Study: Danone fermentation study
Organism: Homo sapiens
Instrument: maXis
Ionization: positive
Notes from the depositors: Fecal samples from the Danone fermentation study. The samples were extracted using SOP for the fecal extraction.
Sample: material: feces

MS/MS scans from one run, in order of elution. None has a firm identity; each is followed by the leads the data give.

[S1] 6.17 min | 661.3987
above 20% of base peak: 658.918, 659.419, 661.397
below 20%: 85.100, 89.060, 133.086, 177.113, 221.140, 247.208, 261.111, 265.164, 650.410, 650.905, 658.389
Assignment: Ion formula probably C30H61O15+.

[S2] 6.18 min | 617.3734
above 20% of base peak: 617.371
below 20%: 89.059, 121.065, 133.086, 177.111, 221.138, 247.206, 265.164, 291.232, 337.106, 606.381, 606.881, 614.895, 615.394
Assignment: By mass alone: 133.086 C6H13O3+, 121.065 C8H9O+, 89.059 C4H9O2+. Possible markers: 133.086 (polyethylene glycol unit), 89.059 (polyethylene glycol unit).

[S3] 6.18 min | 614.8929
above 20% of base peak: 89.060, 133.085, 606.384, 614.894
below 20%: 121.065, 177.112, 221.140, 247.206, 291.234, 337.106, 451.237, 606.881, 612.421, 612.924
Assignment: By mass alone: 121.065 C8H9O+, 89.060 C4H9O2+. Possible markers: 89.060 (polyethylene glycol unit).

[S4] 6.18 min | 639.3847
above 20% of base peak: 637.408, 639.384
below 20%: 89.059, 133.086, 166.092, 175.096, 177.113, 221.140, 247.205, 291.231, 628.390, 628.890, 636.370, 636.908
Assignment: By mass alone: 133.086 C6H13O3+, 89.059 C4H9O2+. Possible markers: 133.086 (polyethylene glycol unit), 89.059 (polyethylene glycol unit).

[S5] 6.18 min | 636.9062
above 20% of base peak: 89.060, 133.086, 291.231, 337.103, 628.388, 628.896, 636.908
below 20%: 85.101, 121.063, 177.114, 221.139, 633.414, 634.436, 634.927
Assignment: By mass alone: 133.086 C6H13O3+, 89.060 C4H9O2+, 85.101 C6H13+. Possible markers: 133.086 (polyethylene glycol unit), 89.060 (polyethylene glycol unit).

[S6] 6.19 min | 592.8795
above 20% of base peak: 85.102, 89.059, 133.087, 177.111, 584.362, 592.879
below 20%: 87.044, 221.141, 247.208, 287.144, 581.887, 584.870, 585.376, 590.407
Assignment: By mass alone: 89.059 C4H9O2+, 87.044 C4H7O2+. Possible markers: 89.059 (polyethylene glycol unit).

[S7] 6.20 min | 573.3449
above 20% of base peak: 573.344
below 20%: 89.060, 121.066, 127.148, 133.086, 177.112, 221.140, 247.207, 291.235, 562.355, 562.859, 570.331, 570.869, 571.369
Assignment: By mass alone: 133.086 C6H13O3+, 127.148 C9H19+, 89.060 C4H9O2+. Possible markers: 133.086 (polyethylene glycol unit), 89.060 (polyethylene glycol unit).

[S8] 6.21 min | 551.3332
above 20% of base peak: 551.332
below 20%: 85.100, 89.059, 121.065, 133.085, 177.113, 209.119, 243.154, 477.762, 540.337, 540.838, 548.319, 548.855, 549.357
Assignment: By mass alone: 121.065 C8H9O+.

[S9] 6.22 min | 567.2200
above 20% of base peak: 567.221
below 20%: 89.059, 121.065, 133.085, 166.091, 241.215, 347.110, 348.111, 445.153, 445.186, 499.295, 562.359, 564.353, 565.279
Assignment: Ion formula probably C29H36NaO10+.
Assigned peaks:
- m/z 567.221 C29H36NaO10+ (precursor)
- m/z 445.186 C24H29O8+
- m/z 347.110 C16H20NaO7+
- m/z 133.085 C6H13O3+
- m/z 121.065 C8H9O+
- m/z 89.059 C4H9O2+

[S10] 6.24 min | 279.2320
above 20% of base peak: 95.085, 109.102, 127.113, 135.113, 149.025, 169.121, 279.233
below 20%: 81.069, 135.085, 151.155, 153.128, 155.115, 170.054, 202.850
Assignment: Ion formula probably C18H31O2+.

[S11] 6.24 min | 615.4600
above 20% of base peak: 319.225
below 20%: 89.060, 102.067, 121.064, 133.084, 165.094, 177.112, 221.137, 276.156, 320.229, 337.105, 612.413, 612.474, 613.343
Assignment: Ion formula probably C36H64NaO6+.
Assigned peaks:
- m/z 319.225 C18H32NaO3+
- m/z 121.064 C8H9O+

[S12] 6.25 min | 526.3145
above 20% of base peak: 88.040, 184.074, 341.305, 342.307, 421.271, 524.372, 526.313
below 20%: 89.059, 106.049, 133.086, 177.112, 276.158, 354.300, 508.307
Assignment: Likely the lipid LPS 18:0 (C24H48NO9P, [M+H]+).
Assigned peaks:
- m/z 526.313 C24H49NO9P+ (precursor)
- m/z 421.271 C21H42O6P+
- m/z 354.300 C21H40NO3+
- m/z 341.305 C21H41O3+
- m/z 276.158 C16H22NO3+
- m/z 184.074 C5H15NO4P+
- m/z 177.112 C8H17O4+
- m/z 133.086 C6H13O3+
- m/z 89.059 C4H9O2+
- m/z 88.040 C3H6NO2+

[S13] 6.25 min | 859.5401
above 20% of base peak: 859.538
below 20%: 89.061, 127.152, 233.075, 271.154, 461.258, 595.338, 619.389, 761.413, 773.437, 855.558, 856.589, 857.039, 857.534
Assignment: Ion formula probably C43H80NaO15+. This scan alone may not settle the call.

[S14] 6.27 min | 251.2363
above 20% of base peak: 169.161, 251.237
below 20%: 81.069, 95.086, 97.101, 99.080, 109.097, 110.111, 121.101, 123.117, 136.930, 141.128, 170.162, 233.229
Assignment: The ion is C17H31O+. This scan alone may not settle the call.

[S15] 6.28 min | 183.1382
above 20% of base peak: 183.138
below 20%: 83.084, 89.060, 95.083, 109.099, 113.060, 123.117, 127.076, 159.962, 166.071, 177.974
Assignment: Likely formula C11H18O2 ([M+H]+, ion C11H19O2+).

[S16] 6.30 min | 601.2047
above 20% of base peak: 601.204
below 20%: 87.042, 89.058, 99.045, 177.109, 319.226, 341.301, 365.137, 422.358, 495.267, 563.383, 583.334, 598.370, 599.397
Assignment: Ion formula probably C32H34NaO10+. This scan alone may not settle the call.

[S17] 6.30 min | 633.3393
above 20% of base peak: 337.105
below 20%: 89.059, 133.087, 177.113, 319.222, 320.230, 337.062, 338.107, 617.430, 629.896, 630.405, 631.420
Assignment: Ion formula probably C36H50NaO8+.
Assigned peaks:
- m/z 337.105 C18H18NaO5+

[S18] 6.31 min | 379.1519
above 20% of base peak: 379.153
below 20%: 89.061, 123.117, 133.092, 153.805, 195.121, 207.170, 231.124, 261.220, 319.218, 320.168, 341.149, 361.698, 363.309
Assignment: By mass alone: 123.117 C9H15+.

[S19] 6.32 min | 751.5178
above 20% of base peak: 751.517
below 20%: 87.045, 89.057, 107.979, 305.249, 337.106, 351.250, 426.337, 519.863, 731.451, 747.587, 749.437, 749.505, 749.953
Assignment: Ion formula probably C37H76NaO13+. Another ion of the same compound would help confirm this.

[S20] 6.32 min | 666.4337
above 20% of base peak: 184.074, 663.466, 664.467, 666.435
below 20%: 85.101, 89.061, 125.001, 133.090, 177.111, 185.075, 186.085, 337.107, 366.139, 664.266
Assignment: The ion is C33H65NO10P+. This scan alone may not settle the call.

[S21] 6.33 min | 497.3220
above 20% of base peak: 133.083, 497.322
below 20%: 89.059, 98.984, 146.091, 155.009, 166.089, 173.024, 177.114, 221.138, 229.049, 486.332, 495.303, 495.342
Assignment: No confident match or formula.

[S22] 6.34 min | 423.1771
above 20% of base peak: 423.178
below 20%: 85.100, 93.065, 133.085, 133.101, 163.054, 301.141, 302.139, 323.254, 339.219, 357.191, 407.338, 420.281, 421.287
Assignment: Ion formula probably C23H28NaO6+. This scan alone may not settle the call.

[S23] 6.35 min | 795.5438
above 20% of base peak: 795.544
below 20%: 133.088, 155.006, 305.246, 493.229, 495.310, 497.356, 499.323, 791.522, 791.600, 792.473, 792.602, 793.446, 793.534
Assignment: Ion formula probably C39H80NaO14+. Another ion of the same compound would help confirm this.

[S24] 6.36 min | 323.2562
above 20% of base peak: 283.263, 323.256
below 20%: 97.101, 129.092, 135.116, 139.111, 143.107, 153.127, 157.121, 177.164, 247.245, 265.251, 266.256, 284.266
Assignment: Ion formula probably C18H36NaO3+.
Assigned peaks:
- m/z 323.256 C18H36NaO3+ (precursor)
- m/z 283.263 C18H35O2+ (loss of HNaO)
- m/z 265.251 C16H34NaO+ (loss of C2H2O2)
- m/z 177.164 C13H21+
- m/z 157.121 C9H17O2+
- m/z 153.127 C10H17O+
- m/z 143.107 C8H15O2+
- m/z 139.111 C9H15O+
- m/z 135.116 C10H15+
- m/z 129.092 C7H13O2+
- m/z 97.101 C7H13+

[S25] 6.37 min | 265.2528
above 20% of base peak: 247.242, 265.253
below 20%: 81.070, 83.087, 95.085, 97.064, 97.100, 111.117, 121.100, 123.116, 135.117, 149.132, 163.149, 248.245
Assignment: The ion is C18H33O+.
Assigned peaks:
- m/z 265.253 C18H33O+ (precursor)
- m/z 247.242 C18H31+ (loss of H2O)
- m/z 149.132 C11H17+
- m/z 135.117 C10H15+
- m/z 123.116 C9H15+
- m/z 111.117 C8H15+
- m/z 97.100 C7H13+
- m/z 97.064 C6H9O+
- m/z 95.085 C7H11+
- m/z 81.070 C6H9+

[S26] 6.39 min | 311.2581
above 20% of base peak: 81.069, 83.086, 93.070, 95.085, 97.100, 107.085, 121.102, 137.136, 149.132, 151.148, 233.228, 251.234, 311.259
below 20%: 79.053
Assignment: The ion is C19H35O3+. This scan alone may not settle the call.
Assigned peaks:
- m/z 311.259 C19H35O3+ (precursor)
- m/z 151.148 C11H19+
- m/z 149.132 C11H17+
- m/z 107.085 C8H11+
- m/z 97.100 C7H13+
- m/z 95.085 C7H11+
- m/z 93.070 C7H9+
- m/z 83.086 C6H11+
- m/z 81.069 C6H9+

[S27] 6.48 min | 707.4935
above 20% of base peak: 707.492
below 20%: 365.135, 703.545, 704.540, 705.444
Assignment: Ion formula probably C35H72NaO12+. Another ion of the same compound would help confirm this.

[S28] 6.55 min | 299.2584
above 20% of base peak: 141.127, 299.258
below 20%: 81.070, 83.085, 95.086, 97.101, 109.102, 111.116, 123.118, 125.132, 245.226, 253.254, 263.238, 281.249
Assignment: Likely formula C18H34O3 ([M+H]+, ion C18H35O3+).
Structure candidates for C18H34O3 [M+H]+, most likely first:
- 10-Oxooctadecanoic acid, CCCCCCCCC(=O)CCCCCCCCC(=O)O: 0.26
- FA 18:1+1O, CCCCCCCCC1OC1CCCCCCCC(=O)O: 0.05
- something else: 0.69
Assigned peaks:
- m/z 299.258 C18H35O3+ (precursor)
- m/z 263.238 C18H31O+ (loss of 2 H2O)
- m/z 245.226 C18H29+ (loss of 3 H2O)
- m/z 141.127 C9H17O+
- m/z 125.132 C9H17+
- m/z 111.116 C8H15+
- m/z 109.102 C8H13+
- m/z 97.101 C7H13+
- m/z 95.086 C7H11+
- m/z 83.085 C6H11+
- m/z 81.070 C6H9+

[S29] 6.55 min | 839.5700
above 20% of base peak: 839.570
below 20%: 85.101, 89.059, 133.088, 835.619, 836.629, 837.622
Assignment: By mass alone: 89.059 C4H9O2+, 85.101 C6H13+. Possible markers: 89.059 (polyethylene glycol unit).
